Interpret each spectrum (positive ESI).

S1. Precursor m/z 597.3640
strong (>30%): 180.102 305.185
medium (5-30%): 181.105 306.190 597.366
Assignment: Likely Stercobilinogen, CCC1C(=O)NC(Cc2[nH]c(Cc3[nH]c(CC4NC(=O)C(C)C4CC)c(C)c3CCC(=O)O)c(CCC(=O)O)c2C)C1C (C33H48N4O6, [M+H]+). Likely class: Tetrapyrroles and derivatives. Eluted at 4.8 min.
Fragment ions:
- 597.366 C33H49N4O6+ (precursor)
- 305.185 C17H25N2O3+
- 180.102 C10H14NO2+
Structure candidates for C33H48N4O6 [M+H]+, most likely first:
- Stercobilinogen, CCC1C(=O)NC(Cc2[nH]c(Cc3[nH]c(CC4NC(=O)C(C)C4CC)c(C)c3CCC(=O)O)c(CCC(=O)O)c2C)C1C (0.70)
- other (0.30)

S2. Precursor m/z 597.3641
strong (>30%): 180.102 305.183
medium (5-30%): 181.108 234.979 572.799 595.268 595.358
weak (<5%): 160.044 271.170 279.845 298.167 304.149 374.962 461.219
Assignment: Likely Stercobilinogen, CCC1C(=O)NC(Cc2[nH]c(Cc3[nH]c(CC4NC(=O)C(C)C4CC)c(C)c3CCC(=O)O)c(CCC(=O)O)c2C)C1C (C33H48N4O6, [M+H]+). Eluted at 4.8 min.
Fragment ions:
- 304.149 C12H22N3O6+
- 271.170 C18H23O2+
- 180.102 C10H14NO2+
Structure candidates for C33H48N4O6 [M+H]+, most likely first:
- Stercobilinogen, CCC1C(=O)NC(Cc2[nH]c(Cc3[nH]c(CC4NC(=O)C(C)C4CC)c(C)c3CCC(=O)O)c(CCC(=O)O)c2C)C1C (0.72)
- other (0.28)

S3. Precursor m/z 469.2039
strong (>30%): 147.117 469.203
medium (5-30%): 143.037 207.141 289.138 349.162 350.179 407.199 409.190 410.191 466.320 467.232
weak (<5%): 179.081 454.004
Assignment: Ion formula probably C21H34NaO10+. Eluted at 4.9 min.

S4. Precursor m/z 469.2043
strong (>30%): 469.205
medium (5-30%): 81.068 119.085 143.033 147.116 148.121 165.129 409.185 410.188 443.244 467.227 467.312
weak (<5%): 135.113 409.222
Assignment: Low-mass fragments fit 147.116 C11H15+, 119.085 C9H11+. Eluted at 4.9 min.

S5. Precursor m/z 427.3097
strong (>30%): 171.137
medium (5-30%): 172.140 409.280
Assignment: Tentative formulas, best first: C22H43N4O2S+ 0.34. Eluted at 4.9 min.

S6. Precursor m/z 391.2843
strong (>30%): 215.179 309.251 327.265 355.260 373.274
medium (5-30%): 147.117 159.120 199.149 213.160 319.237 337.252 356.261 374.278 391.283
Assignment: Ion formula C24H39O4+; adduct and structure open. This scan alone may not settle the call. Eluted at 4.9 min.

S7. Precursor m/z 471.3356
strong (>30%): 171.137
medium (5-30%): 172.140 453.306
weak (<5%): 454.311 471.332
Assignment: Tentative formulas, best first: C27H43N4O3+ 0.12. Eluted at 4.9 min.

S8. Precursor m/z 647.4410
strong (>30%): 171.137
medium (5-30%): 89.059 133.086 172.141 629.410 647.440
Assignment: Low-mass fragments fit 133.086 C6H13O3+, 89.059 C4H9O2+. Eluted at 5.0 min.

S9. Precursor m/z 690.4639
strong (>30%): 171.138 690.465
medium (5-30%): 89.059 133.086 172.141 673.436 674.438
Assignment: Likely CCCCCCCC(=O)OCCOCCOCCOCCOCCOCCOCCOCCOCCOCCOCCOCCO (C32H64O14, [M+NH4]+). Likely class: Fatty Acyls. Eluted at 5.0 min.
Fragment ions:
- 690.465 C32H68NO14+ (precursor)
- 673.436 C32H65O14+
- 171.138 C10H19O2+ from *CCOC(=O)CCCCCCC
- 133.086 C6H13O3+ from *CCOCCOCCO
- 89.059 C4H9O2+ from *CCOCCO
Structure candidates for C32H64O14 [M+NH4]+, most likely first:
- CCCCCCCC(=O)OCCOCCOCCOCCOCCOCCOCCOCCOCCOCCOCCOCCO (0.78)
- other (0.22)

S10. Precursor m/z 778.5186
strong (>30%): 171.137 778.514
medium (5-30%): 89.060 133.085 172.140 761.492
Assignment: Likely CCCCCCCC(=O)OCCOCCOCCOCCOCCOCCOCCOCCOCCOCCOCCOCCOCCOCCO (C36H72O16, [M+NH4]+). Likely class: Fatty Acyls. Eluted at 5.0 min.
Fragment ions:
- 778.514 C36H76NO16+ (precursor)
- 761.492 C36H73O16+
- 171.137 C10H19O2+ from *CCOC(=O)CCCCCCC
- 133.085 C6H13O3+ from *CCOCCOCCO
- 89.060 C4H9O2+ from *CCOCCO
Structure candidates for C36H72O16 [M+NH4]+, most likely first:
- CCCCCCCC(=O)OCCOCCOCCOCCOCCOCCOCCOCCOCCOCCOCCOCCOCCOCCO (0.72)
- CCCCC(CC)C(=O)OCCOCCOCCOCCOCCOCCOCCOCCOCCOCCOCCOCCOCCOCCO (0.04)
- other (0.24)

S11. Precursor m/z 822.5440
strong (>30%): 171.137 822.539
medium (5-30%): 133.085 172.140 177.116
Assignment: Ion formula probably C38H80NO17+. Another ion of the same compound would help confirm this. Eluted at 5.1 min.
Fragment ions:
- 822.539 C38H80NO17+ (precursor)
- 171.137 C10H19O2+
- 133.085 C6H13O3+

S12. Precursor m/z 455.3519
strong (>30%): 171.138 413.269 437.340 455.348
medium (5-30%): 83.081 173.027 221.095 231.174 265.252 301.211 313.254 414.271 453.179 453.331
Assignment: Ion formula C30H47O3+; adduct and structure open. Eluted at 5.1 min.

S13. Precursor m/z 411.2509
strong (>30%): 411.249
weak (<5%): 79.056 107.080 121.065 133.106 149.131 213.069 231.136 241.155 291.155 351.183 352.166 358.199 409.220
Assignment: Ion formula probably C24H36NaO4+. This scan alone may not settle the call. Eluted at 5.1 min.

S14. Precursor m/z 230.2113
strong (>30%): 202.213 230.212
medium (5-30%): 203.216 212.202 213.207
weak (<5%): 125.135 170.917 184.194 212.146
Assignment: Ion formula C13H28NO2+; adduct and structure open. This scan alone may not settle the call. Eluted at 5.2 min.

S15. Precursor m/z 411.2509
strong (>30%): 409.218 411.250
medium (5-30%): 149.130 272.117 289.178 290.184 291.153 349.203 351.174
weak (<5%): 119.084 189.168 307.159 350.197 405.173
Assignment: Ion formula probably C24H36NaO4+. This scan alone may not settle the call. Eluted at 5.2 min.

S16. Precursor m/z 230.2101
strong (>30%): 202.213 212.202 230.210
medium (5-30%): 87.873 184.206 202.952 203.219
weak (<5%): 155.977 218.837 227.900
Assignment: Ion formula probably C13H28NO2+. This scan alone may not settle the call. Eluted at 5.2 min.

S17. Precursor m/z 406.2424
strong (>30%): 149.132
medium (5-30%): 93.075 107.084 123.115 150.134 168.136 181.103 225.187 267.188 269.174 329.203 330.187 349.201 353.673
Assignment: Ion formula probably C19H36NO8+. This scan alone may not settle the call. Eluted at 5.2 min.
Fragment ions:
- 269.174 C15H25O4+
- 149.132 C11H17+

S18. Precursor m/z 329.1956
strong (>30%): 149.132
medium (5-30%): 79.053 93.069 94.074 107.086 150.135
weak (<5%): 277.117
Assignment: Ion C17H29O6+, likely [M+H]+ of C17H28O6; structure open. This scan alone may not settle the call. Eluted at 5.2 min.
Fragment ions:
- 149.132 C11H17+
- 107.086 C8H11+
- 93.069 C7H9+
- 79.053 C6H7+

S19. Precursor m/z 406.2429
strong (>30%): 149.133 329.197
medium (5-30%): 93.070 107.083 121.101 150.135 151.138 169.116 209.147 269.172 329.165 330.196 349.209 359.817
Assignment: Ion formula probably C19H36NO8+. This scan alone may not settle the call. Eluted at 5.2 min.
Fragment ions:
- 149.133 C11H17+
- 121.101 C9H13+
- 93.070 C7H9+

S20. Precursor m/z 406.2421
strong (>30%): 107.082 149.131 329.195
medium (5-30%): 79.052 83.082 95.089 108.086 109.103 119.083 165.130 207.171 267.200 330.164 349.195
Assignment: Ion formula probably C19H36NO8+. This scan alone may not settle the call. Eluted at 5.3 min.

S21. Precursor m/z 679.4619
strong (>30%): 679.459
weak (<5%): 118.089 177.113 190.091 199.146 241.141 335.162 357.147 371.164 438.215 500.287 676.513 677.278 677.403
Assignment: Ion formula probably C33H68NaO12+. Another ion of the same compound would help confirm this. Eluted at 5.3 min.

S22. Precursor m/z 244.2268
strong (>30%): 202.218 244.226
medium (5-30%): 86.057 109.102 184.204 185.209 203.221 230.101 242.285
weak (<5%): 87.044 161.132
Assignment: Ion formula C14H30NO2+; adduct and structure open. This scan alone may not settle the call. Eluted at 5.3 min.

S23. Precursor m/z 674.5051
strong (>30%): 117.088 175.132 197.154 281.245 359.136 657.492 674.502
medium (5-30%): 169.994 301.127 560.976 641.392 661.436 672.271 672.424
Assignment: Ion formula C33H72NO12+; adduct and structure open. This scan alone may not settle the call. Eluted at 5.3 min.

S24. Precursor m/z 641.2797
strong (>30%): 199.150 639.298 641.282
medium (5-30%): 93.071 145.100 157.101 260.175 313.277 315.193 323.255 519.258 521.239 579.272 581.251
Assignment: Low-mass fragments fit 157.101 C12H13+, 145.100 C11H13+, 93.071 C7H9+. Eluted at 5.3 min.

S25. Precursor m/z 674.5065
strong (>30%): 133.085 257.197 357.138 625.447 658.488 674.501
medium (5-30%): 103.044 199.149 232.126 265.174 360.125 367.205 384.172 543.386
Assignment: Ion formula C33H72NO12+; adduct and structure open. This scan alone may not settle the call. Eluted at 5.3 min.

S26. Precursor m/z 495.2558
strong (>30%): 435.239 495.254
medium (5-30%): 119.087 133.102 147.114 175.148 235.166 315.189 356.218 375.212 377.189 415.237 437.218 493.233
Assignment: Ion formula probably C24H40NaO9+. Eluted at 5.3 min.

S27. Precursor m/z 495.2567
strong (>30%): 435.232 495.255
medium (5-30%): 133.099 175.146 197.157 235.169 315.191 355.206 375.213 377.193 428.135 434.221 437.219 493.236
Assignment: Ion formula probably C24H40NaO9+. This scan alone may not settle the call. Eluted at 5.3 min.
Fragment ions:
- 495.255 C24H40NaO9+ (precursor)
- 435.232 C22H36NaO7+
- 375.213 C20H32NaO5+
- 355.206 C17H32NaO6+
- 315.191 C18H28NaO3+
- 235.169 C15H23O2+

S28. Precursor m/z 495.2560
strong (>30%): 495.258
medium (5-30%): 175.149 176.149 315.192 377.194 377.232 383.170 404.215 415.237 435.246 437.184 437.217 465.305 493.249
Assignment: Ion formula probably C24H40NaO9+. This scan alone may not settle the call. Eluted at 5.3 min.

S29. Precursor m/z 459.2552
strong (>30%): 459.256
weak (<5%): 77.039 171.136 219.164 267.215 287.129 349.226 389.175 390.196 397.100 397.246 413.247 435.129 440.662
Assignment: Ion formula probably C21H40NaO9+. Another ion of the same compound would help confirm this. Eluted at 5.4 min.

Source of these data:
Organism or sample type: Homo sapiens
MS platform: maXis
Study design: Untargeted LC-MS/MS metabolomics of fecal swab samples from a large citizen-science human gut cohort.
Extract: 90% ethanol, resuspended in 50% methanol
Material: feces
Clinical group: unhealthy (not otherwise specified)
Title: AmericanGut3K dataset
